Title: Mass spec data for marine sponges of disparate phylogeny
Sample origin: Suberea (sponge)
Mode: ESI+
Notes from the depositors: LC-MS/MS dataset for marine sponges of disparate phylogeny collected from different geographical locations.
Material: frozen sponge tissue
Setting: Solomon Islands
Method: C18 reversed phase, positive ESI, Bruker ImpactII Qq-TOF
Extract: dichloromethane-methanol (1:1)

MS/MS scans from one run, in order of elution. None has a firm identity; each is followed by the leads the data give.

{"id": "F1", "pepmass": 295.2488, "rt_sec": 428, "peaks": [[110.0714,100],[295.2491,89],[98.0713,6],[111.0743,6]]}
C16H31N4O+; most likely C16H30N4O as [M+H]+. No structure assigned. Estimated probability 0.84.
Peak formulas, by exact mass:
- m/z 295.2491 precursor
- m/z 110.0714 C5H8N3+
- m/z 98.0713 C4H8N3+

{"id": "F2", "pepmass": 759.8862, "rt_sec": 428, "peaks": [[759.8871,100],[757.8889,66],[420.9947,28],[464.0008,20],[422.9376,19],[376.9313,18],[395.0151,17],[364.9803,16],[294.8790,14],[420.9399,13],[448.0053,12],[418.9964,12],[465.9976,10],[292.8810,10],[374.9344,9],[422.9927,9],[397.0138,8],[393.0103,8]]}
No annotation.

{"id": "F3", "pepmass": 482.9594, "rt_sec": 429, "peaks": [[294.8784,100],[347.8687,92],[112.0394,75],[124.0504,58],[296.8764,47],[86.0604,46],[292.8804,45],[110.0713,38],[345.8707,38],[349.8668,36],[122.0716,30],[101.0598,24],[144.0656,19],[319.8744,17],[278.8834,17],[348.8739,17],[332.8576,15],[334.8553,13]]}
Reads as inorganic or metal-containing ion. Estimated probability 0.80.

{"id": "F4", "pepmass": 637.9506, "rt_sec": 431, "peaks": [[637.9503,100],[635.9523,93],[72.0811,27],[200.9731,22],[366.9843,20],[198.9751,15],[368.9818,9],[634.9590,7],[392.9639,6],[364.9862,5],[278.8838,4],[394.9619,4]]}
Reads as inorganic or metal-containing ion. Estimated probability 0.80.

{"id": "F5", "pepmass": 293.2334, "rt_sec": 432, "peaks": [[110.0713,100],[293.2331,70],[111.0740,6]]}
C16H29N4O+; most likely C16H28N4O as [M+H]+. No structure assigned. Estimated probability 0.86.
Peak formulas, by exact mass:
- m/z 293.2331 precursor
- m/z 110.0713 C5H8N3+

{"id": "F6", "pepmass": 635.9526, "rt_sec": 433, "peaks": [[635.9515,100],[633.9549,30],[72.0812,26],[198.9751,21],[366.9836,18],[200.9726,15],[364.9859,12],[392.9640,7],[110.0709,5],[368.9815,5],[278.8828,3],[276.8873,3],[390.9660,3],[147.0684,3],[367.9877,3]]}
Reads as inorganic or metal-containing ion. Estimated probability 0.80.

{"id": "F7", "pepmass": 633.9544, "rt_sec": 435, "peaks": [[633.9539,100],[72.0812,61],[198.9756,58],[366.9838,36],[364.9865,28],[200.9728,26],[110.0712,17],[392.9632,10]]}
[M+H]+ of C22H26Br3N3O4; best candidate, uncertain: CNCCCOc1c(Br)cc(CCNC(=O)C(Cc2ccc(OC)c(Br)c2)=NO)cc1Br. Class: Phenol ethers. Estimated probability 0.52.
Chance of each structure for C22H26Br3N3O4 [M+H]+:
- 0.52 CNCCCOc1c(Br)cc(CCNC(=O)C(Cc2ccc(OC)c(Br)c2)=NO)cc1Br
- 0.48 not listed
Peak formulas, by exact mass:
- m/z 633.9539 precursor
- m/z 364.9865 C12H19Br2N2O+
- m/z 198.9756 C8H8BrO+
- m/z 110.0712 C5H8N3+
- m/z 72.0812 C4H10N+

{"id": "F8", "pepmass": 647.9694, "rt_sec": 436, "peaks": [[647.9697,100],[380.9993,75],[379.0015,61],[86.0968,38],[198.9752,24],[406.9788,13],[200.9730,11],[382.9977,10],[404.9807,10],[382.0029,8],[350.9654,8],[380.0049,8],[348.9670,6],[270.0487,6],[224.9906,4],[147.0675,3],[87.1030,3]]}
Ion formula probably C23H29Br3N3O4+. Class: Phenol ethers. Estimated probability 0.87.
Peak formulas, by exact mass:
- m/z 647.9697 precursor
- m/z 404.9807 C14H19Br2N2O2+
- m/z 382.9977 C12H21Br2N2O2+
- m/z 379.0015 C13H21Br2N2O+
- m/z 270.0487 C12H17BrNO+
- m/z 198.9752 C8H8BrO+
- m/z 86.0968 C5H12N+

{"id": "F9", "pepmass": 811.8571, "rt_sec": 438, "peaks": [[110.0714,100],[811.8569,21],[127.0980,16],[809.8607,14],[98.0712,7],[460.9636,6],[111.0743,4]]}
Fragments with one fitting formula: 127.0980 C5H11N4+, 110.0714 C5H8N3+, 98.0712 C4H8N3+. Possible markers: 110.0714 (histidine immonium).

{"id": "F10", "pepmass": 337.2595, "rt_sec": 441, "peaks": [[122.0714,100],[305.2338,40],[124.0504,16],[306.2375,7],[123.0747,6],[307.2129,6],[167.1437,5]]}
Ion formula probably C18H33N4O2+. Estimated probability 0.59.
Peak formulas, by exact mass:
- m/z 307.2129 C16H27N4O2+ loss of C2H6
- m/z 305.2338 C17H29N4O+ loss of CH4O
- m/z 167.1437 C11H19O+
- m/z 124.0504 C5H6N3O+
- m/z 122.0714 C6H8N3+

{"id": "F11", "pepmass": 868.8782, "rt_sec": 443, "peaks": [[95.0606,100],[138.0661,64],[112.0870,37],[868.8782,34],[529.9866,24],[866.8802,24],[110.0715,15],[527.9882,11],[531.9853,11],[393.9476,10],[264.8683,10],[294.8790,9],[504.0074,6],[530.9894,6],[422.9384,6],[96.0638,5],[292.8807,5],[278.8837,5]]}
Fragments with one fitting formula: 138.0661 C6H8N3O+, 112.0870 C5H10N3+, 110.0715 C5H8N3+, 95.0606 C5H7N2+. Possible markers: 110.0715 (histidine immonium).

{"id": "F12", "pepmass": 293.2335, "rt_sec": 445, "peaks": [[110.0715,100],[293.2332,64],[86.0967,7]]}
C16H29N4O+; most likely C16H28N4O as [M+H]+. No structure assigned. This scan alone may not settle the call. Estimated probability 0.77.
Peak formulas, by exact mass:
- m/z 293.2332 precursor
- m/z 110.0715 C5H8N3+
- m/z 86.0967 C5H12N+

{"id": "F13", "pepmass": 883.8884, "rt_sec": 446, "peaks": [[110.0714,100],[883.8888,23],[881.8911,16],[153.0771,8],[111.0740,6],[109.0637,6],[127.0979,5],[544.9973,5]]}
Fragments with one fitting formula: 127.0979 C5H11N4+, 110.0714 C5H8N3+. Possible markers: 110.0714 (histidine immonium).

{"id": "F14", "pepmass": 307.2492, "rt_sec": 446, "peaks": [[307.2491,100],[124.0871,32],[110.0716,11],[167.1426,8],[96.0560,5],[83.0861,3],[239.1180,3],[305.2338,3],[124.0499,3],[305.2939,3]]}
Ion formula probably C17H31N4O+. Estimated probability 0.62.
Chance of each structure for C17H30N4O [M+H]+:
- 0.07 CCCCCCCCC=CC(=O)NCCCc1cnc(N)[nH]1 (in silico)
- 0.03 CCCCCCCC(C)=CC(=O)NCCCc1cnc(N)[nH]1 (in silico)
- 0.90 not listed
Peak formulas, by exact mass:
- m/z 307.2491 precursor
- m/z 124.0871 C6H10N3+
- m/z 110.0716 C5H8N3+
- m/z 96.0560 C4H6N3+
- m/z 83.0861 C6H11+

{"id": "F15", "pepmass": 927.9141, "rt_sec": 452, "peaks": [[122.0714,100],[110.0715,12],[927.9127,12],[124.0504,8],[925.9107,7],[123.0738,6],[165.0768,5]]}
Fragments with one fitting formula: 124.0504 C5H6N3O+, 122.0714 C6H8N3+, 110.0715 C5H8N3+.

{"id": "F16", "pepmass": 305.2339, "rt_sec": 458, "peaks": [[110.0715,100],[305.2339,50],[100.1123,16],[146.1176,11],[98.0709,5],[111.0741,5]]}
Formula candidates: C17H29N4O+ (score 0.44, explains 78%). Fragments with one fitting formula: 110.0715 C5H8N3+, 100.1123 C6H14N+, 98.0709 C4H8N3+. Possible markers: 110.0715 (histidine immonium).

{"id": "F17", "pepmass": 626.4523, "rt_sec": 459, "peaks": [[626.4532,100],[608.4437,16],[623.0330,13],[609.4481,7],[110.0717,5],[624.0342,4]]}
Ion formula probably C37H60N3O5+. This scan alone may not settle the call.

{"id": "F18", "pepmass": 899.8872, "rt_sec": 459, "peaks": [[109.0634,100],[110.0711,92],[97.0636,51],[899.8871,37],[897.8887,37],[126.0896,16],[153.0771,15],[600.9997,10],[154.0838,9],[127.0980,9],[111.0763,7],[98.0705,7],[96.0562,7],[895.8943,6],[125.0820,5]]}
Fragments with one fitting formula: 127.0980 C5H11N4+, 125.0820 C5H9N4+, 110.0711 C5H8N3+, 96.0562 C4H6N3+. Possible markers: 110.0711 (histidine immonium).

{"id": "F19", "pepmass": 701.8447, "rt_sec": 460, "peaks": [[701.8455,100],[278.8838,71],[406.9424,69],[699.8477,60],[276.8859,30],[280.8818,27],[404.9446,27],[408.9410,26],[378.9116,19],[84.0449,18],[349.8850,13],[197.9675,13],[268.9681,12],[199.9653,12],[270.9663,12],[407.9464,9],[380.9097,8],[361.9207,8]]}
Fragments with one fitting formula: 84.0449 C4H6NO+. Possible markers: 84.0449 (glutamate or glutamine fragment).

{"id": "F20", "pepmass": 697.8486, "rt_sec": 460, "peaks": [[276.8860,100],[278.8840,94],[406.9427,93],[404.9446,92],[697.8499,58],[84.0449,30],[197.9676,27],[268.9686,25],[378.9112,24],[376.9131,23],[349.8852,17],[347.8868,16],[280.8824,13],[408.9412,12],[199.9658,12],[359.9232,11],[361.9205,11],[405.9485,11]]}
Reads as inorganic or metal-containing ion. Estimated probability 0.80.

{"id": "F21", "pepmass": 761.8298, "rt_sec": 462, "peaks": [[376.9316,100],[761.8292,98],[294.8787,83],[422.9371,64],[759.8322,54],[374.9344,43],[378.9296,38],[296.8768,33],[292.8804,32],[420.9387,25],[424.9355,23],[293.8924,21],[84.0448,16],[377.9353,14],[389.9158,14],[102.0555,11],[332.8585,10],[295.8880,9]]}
Fragments with one fitting formula: 102.0555 C4H8NO2+, 84.0448 C4H6NO+. Possible markers: 84.0448 (glutamate or glutamine fragment).

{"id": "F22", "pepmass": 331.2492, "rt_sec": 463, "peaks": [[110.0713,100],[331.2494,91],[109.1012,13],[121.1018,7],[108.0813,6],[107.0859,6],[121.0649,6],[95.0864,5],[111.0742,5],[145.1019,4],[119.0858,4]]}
Formula candidates: C19H31N4O+ (score 0.81, explains 93%). Top candidate: [M+H]+ of C19H30N4O. If C19H31N4O+: main product ions: 145.1019 C11H13+, 121.1018 C9H13+, 121.0649 C8H9O+, 119.0858 C9H11+, 110.0713 C5H8N3+, 109.1012 C8H13+, 108.0813 C7H10N+, 107.0859 C8H11+, 95.0864 C7H11+.

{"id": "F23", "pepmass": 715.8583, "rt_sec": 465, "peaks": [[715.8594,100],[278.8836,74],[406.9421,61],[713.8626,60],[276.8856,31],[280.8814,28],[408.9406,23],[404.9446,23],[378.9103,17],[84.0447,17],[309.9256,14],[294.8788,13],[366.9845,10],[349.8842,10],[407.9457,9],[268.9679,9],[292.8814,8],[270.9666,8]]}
Fragments with one fitting formula: 84.0447 C4H6NO+. Possible markers: 84.0447 (glutamate or glutamine fragment).

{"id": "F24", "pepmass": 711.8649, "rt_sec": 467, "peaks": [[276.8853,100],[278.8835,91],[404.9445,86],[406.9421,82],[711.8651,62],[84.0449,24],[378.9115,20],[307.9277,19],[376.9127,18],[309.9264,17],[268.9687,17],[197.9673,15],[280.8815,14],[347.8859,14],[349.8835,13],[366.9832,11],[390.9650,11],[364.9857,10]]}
Fragments with one fitting formula: 84.0449 C4H6NO+. Possible markers: 84.0449 (glutamate or glutamine fragment).

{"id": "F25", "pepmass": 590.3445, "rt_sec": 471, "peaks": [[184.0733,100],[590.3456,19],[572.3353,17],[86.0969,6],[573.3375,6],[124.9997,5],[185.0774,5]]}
Ion formula probably C29H53NO9P+.
Peak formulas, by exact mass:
- m/z 590.3456 precursor
- m/z 572.3353 C29H51NO8P+ loss of H2O
- m/z 184.0733 C5H15NO4P+
- m/z 124.9997 C2H6O4P+
- m/z 86.0969 C5H12N+
